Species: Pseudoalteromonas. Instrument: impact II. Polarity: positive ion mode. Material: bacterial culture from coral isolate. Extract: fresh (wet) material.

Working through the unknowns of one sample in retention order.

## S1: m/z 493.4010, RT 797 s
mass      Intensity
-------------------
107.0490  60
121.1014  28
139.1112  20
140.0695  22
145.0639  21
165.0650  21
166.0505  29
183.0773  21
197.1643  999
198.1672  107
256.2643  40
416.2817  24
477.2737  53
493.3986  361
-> By mass alone: 107.0490 C7H7O+. Formula candidates: C29H53N2O4+ (65% of fragment height).

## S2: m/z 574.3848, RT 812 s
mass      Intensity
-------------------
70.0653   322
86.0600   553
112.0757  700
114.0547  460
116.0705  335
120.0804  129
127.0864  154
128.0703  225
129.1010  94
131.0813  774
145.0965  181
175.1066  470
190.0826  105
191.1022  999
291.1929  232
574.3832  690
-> By mass alone: 131.0813 C5H11N2O2+, 127.0864 C6H11N2O+, 120.0804 C8H10N+, 116.0705 C5H10NO2+, 114.0547 C5H8NO2+, 112.0757 C6H10NO+, 86.0600 C4H8NO+, 70.0653 C4H8N+. Commonly read as 70.0653 (proline immonium), though other structures fit.

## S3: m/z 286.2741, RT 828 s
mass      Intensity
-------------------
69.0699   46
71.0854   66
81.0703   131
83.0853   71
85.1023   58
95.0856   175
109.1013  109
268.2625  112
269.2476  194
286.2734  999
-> Likely Pentadecanoyl Ethanolamide, CCCCCCCCCCCCCCC(=O)NCCO or a close isomer (C17H35NO2, [M+H]+). Likely class: Organonitrogen compounds.
Chance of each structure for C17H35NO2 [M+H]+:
Pentadecanoyl Ethanolamide, CCCCCCCCCCCCCCC(=O)NCCO, p=12%
none of these, p=88%
Assigned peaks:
286.2734 C17H36NO2+ precursor
269.2476 C17H33O2+ (loss of NH3)
268.2625 C17H34NO+ (loss of H2O)
109.1013 C8H13+ (loss of C9H23NO2)
95.0856 C7H11+ (loss of C10H25NO2)
83.0853 C6H11+
81.0703 C6H9+
71.0854 C5H11+
69.0699 C5H9+

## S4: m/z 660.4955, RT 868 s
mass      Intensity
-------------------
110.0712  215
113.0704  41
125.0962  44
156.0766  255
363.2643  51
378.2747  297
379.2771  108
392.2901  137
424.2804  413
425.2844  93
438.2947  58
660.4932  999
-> By mass alone: 156.0766 C6H10N3O2+, 125.0962 C8H13O+, 113.0704 C5H9N2O+, 110.0712 C5H8N3+. Commonly read as 110.0712 (histidine immonium), though other structures fit.

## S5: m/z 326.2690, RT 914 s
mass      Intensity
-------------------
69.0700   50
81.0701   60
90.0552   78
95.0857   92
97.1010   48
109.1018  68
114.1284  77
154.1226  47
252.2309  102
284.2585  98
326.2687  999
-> Ion formula C19H36NO3+; adduct and structure open.
Assigned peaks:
326.2687 C19H36NO3+ precursor
284.2585 C17H34NO2+ (loss of C2H2O)
154.1226 C9H16NO+ (loss of C10H20O2)
114.1284 C7H16N+
109.1018 C8H13+
97.1010 C7H13+
95.0857 C7H11+
90.0552 C3H8NO2+
81.0701 C6H9+
69.0700 C5H9+

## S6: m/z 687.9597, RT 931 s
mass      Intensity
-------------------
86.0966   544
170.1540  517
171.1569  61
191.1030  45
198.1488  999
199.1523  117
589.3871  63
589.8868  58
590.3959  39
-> By mass alone: 170.1540 C10H20NO+, 86.0966 C5H12N+. Commonly read as 86.0966 (leucine or isoleucine immonium), though other structures fit.

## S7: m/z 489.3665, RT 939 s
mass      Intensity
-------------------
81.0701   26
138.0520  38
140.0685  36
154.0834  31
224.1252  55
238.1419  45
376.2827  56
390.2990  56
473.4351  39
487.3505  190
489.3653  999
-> C27H50N2NaO4+; most likely C27H50N2O4 as [M+Na]+. No structure assigned. Likely class: Carboxylic acids and derivatives.
Assigned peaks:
489.3653 C27H50N2NaO4+ precursor
376.2827 C21H39NNaO3+ (loss of C6H11NO)
238.1419 C11H21NNaO3+
224.1252 C10H19NNaO3+
154.0834 C6H13NNaO2+
140.0685 C5H11NNaO2+
138.0520 C5H9NNaO2+
81.0701 C6H9+

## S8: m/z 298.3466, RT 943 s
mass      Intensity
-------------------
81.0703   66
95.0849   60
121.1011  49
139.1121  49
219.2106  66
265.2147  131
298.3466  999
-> Tentative composition C20H44N+.

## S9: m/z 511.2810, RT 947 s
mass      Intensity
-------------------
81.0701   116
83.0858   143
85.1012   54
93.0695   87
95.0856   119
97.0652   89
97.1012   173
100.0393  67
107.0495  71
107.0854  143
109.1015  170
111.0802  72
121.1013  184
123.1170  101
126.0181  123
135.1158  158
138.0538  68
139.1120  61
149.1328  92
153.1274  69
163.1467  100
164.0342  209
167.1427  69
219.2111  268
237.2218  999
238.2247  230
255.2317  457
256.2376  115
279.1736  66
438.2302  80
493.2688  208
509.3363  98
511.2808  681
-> Tentative composition C29H39N2O6+.
Assigned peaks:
511.2808 C29H39N2O6+ precursor
493.2688 C29H37N2O5+ (loss of H2O)
279.1736 C20H23O+
255.2317 C16H31O2+
237.2218 C16H29O+
219.2111 C16H27+
167.1427 C11H19O+
164.0342 C8H6NO3+
153.1274 C10H17O+
149.1328 C11H17+
139.1120 C9H15O+
126.0181 C5H4NO3+
123.1170 C9H15+
121.1013 C9H13+
111.0802 C7H11O+
109.1015 C8H13+
107.0854 C8H11+
107.0495 C7H7O+
100.0393 C4H6NO2+
97.1012 C7H13+
97.0652 C6H9O+
95.0856 C7H11+
93.0695 C7H9+
85.1012 C6H13+
83.0858 C6H11+
81.0701 C6H9+

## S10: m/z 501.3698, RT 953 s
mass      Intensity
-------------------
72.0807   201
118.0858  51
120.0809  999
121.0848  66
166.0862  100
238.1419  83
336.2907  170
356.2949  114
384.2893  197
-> By mass alone: 120.0809 C8H10N+, 118.0858 C5H12NO2+, 72.0807 C4H10N+. Commonly read as 120.0809 (phenylalanine immonium), though other structures fit. Formula candidates: C30H49N2O4+ (85% of fragment height).

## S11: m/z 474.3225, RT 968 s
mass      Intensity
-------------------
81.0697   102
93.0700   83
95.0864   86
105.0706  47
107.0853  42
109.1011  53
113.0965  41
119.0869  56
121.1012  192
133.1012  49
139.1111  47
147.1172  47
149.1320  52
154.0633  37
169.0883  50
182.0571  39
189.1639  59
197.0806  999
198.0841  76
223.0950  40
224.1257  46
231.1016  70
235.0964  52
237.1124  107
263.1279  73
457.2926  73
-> C28H44NO5+; most likely C28H40O5 as [M+NH4]+. No structure assigned.
Assigned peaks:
263.1279 C15H19O4+
237.1124 C13H17O4+
235.0964 C13H15O4+
231.1016 C14H15O3+
197.0806 C10H13O4+
189.1639 C14H21+
149.1320 C11H17+
147.1172 C11H15+
139.1111 C9H15O+
133.1012 C10H13+
121.1012 C9H13+
113.0965 C7H13O+
109.1011 C8H13+
107.0853 C8H11+
105.0706 C8H9+
95.0864 C7H11+
93.0700 C7H9+
81.0697 C6H9+

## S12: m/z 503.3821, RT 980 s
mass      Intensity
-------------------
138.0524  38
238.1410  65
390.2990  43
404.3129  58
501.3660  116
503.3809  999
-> Ion formula C28H52N2NaO4+; adduct and structure open.
Assigned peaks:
503.3809 C28H52N2NaO4+ precursor
404.3129 C23H43NNaO3+ (loss of C5H9NO)
238.1410 C11H21NNaO3+
138.0524 C5H9NNaO2+

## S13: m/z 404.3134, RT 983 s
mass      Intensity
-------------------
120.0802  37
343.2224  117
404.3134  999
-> Ion formula C23H43NNaO3+; adduct and structure open. This ion alone may not settle the call.

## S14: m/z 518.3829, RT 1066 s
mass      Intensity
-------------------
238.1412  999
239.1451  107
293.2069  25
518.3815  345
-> [M+Na]+ of C29H53NO5; a weak lead is Orlistat, CCCCCCCCCCCC(CC1OC(=O)C1CCCCCC)OC(=O)C(CC(C)C)NC=O or something close to it. This ion alone may not settle the call.
Assigned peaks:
518.3815 C29H53NNaO5+ precursor
238.1412 C11H21NNaO3+

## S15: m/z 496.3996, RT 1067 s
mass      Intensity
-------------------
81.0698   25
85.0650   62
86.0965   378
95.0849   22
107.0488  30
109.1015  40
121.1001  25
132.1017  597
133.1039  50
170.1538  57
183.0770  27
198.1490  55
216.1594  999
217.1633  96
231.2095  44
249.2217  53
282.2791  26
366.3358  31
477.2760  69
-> [M+H]+ of C29H53NO5; a weak lead is Orlistat, CCCCCCCCCCCC(CC1OC(=O)C1CCCCCC)OC(=O)C(CC(C)C)NC=O or something close to it. Likely class: Carboxylic acids and derivatives.
Chance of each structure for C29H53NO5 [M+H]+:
Orlistat, CCCCCCCCCCCC(CC1OC(=O)C1CCCCCC)OC(=O)C(CC(C)C)NC=O, p=11%
CCCCCCCCCCCC1CC(OC(=O)C(CC(C)C)NC=O)C(CCCCCC)C(=O)O1, p=8%
CCCCCCC1C(=O)OC1CCCCCCCCCCCC(C)OC(=O)C(CC(C)C)NC=O, p=6%
CCCCCCCCCCCC(CC1OC(=O)C1CCCCCC)OC(=O)C(NC=O)C(C)CC, p=5%
none of these, p=70%
Assigned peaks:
249.2217 C17H29O+
216.1594 C11H22NO3+
198.1490 C11H20NO2+
170.1538 C10H20NO+
132.1017 C6H14NO2+
109.1015 C8H13+
86.0965 C5H12N+
85.0650 C5H9O+

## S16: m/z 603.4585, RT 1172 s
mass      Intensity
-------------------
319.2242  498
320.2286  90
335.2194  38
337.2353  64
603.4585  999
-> Tentative composition C35H64NaO6+.
Assigned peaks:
603.4585 C35H64NaO6+ precursor
337.2353 C18H34NaO4+
335.2194 C18H32NaO4+
319.2242 C18H32NaO3+
